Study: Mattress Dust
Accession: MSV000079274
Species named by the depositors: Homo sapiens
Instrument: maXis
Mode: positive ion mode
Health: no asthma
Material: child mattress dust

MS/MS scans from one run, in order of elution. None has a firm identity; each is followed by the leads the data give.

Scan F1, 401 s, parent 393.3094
335.3039:100 268.2644:67[C17H34NO+] 393.3080:46[C21H42N2NaO3+ precursor] 290.2458:40 336.3068:22 126.0529:22[C4H9NNaO2+] 269.2659:15 291.2487:10 319.3114:6
Identity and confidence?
Likely Myristamidopropyl betaine, CCCCCCCCCCCCCC(=O)NCCC[N+](C)(C)CC(=O)[O-] or a close isomer (C21H42N2O3, [M+Na]+). Class: Carboxylic acids and derivatives.
Possible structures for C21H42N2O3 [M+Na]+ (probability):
Myristamidopropyl betaine, CCCCCCCCCCCCCC(=O)NCCC[N+](C)(C)CC(=O)[O-]: 0.72
not listed: 0.28

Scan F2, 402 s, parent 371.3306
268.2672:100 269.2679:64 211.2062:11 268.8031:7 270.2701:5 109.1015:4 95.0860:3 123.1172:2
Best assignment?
Ion formula probably C21H43N2O3+. Some main peaks are unassigned, so the spectrum may be mixed.

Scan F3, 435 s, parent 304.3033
212.2385:100[C14H30N+ (C7H8 lost)] 304.3016:74[C21H38N+ precursor] 91.0547:28[C7H7+] 213.2418:12 92.0577:3
Which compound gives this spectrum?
Ion formula probably C21H38N+.

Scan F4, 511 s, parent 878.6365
400.3779:100[C24H50NO3+] 311.2943:43[C20H39O2+] 401.3823:39 312.2987:9 399.3111:8[C23H43O5+] 402.3628:7 377.3228:4 403.3599:3 400.3185:3
Best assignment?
Ion formula probably C43H92NO16+. This scan alone may not settle the call.

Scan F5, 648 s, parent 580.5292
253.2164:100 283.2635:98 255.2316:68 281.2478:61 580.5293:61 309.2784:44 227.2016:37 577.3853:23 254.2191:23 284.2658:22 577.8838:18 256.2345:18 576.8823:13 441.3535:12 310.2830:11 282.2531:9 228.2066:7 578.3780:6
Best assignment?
Candidate ion formulas, none certain: C36H70NO4+ (score 0.64, explains 64%). Under C36H70NO4+: assigned ions: 309.2784 C20H37O2+, 283.2635 C18H35O2+, 281.2478 C18H33O2+, 255.2316 C16H31O2+, 253.2164 C16H29O2+, 227.2016 C14H27O2+. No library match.

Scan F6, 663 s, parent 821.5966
821.5967:100[C42H86NaO13+ precursor] 133.0874:1[C6H13O3+] 817.6392:1
Which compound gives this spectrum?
Tentatively CCCCCCCCCCCCCCCCCCOCCOCCOCCOCCOCCOCCOCCOCCOCCOCCOCCOCCO or a related isomer (C42H86O13, [M+Na]+). This ion alone may not settle the call.

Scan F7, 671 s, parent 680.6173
227.2012:100[C14H27O2+] 311.2943:96[C20H39O2+] 680.6164:35[C42H82NO5+ precursor] 325.2749:31[C20H37O3+] 133.0858:31 177.1117:31 312.2960:29 678.6027:26 323.2578:20[C20H35O3+] 667.5347:15 228.2026:13 415.2480:11 307.2618:11[C20H35O2+] 171.1390:11[C10H19O2+] 283.2609:11[C18H35O2+] 253.2938:10 221.1411:10 341.3427:9[C22H45O2+]
What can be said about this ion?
Ion formula probably C42H82NO5+.

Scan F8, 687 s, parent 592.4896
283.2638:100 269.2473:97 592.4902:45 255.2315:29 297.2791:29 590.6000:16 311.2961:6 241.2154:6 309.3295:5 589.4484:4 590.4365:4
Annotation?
Candidate ion formulas, none certain: C36H66NO5+ (score 0.18, explains 78%). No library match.

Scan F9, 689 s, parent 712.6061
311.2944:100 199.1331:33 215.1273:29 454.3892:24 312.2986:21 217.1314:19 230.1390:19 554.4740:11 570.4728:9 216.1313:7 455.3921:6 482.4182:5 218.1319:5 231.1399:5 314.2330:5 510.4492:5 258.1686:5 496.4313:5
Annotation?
Candidate ion formulas, none certain: C42H82NO7+ (score 0.69, explains 96%). The first would be C42H81NO7 as [M+H]+. Under C42H82NO7+: peaks explained: 570.4728 C33H64NO6+, 554.4740 C33H64NO5+, 510.4492 C31H60NO4+, 496.4313 C30H58NO4+, 482.4182 C29H56NO4+, 454.3892 C27H52NO4+, 314.2330 C17H32NO4+, 311.2944 C20H39O2+, 258.1686 C13H24NO4+, 230.1390 C11H20NO4+, 215.1273 C11H19O4+, 199.1331 C11H19O3+. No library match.

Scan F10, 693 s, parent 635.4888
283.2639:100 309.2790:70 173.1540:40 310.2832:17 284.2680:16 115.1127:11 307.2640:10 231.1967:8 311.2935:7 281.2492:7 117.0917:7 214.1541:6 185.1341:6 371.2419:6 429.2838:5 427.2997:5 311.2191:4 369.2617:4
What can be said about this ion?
Candidate ion formulas, none certain: C38H67O7+ (score 0.66, explains 94%). The first would be C38H66O7 as [M+H]+. Under C38H67O7+: fragments: 429.2838 C23H41O7+, 371.2419 C20H35O6+, 311.2935 C20H39O2+, 311.2191 C18H31O4+, 309.2790 C20H37O2+, 307.2640 C20H35O2+, 283.2639 C18H35O2+, 281.2492 C18H33O2+, 231.1967 C13H27O3+, 185.1341 C14H17+, 173.1540 C10H21O2+, 117.0917 C6H13O2+, 115.1127 C7H15O+. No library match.

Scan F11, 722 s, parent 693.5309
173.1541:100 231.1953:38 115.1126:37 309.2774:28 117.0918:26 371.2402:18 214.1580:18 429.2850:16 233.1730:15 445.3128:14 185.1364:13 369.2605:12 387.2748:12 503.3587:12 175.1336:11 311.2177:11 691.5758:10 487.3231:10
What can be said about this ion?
Candidate ion formulas, none certain: C41H73O8+ (score 0.36, explains 85%). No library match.

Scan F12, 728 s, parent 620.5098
297.2802:100[C19H37O2+] 283.2646:82[C18H35O2+] 311.2948:69[C20H39O2+] 269.2484:68[C17H33O2+] 227.2020:33[C14H27O2+] 228.2039:7 618.6263:6 618.9029:6 618.4019:5
What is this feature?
Ion formula probably C34H70NO8+.
Possible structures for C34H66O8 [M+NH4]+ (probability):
CCCCCCCCCCCC(=O)OCCOCCOCCOCCOCCOC(=O)CCCCCCCCCCC: 0.13
CCCCCCCCCCCCCCCC(=O)OCCOCCOCCOCCOCCOC(=O)C(CC)CCCC: 0.03
not listed: 0.84

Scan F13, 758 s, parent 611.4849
611.4848:100[C34H68NaO7+ precursor] 283.2618:13[C18H35O2+] 284.2705:4 255.2338:4[C16H31O2+]
Best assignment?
Ion formula probably C34H68NaO7+.
Possible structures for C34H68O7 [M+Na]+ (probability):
CCCCCCCCCCCCCCCC(=O)OCCOCCOCCOCCOCCOCCCCCCCC: 0.18
CCCCCCCCCCCCCCCCCC(=O)OCCOCCOCCOCCOCCOCCCCCC: 0.12
not listed: 0.70
